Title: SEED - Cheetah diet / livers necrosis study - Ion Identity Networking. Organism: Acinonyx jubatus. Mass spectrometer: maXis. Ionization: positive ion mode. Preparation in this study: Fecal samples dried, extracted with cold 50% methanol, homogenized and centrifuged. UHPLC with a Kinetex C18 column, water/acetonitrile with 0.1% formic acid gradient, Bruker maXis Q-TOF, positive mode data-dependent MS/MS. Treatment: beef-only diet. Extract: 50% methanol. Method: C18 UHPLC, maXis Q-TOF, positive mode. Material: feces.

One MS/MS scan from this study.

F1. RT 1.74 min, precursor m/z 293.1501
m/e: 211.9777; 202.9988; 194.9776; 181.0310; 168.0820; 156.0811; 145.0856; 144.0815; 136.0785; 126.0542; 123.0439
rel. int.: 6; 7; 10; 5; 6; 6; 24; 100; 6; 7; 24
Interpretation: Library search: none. Formula candidates: C15H21N2O4+, score 0.59. The first would be C15H20N2O4 as [M+H]+. Under C15H21N2O4+: fragments: 168.0820 C12H10N+, 156.0811 C11H10N+, 144.0815 C10H10N+, 123.0439 C7H7O2+.
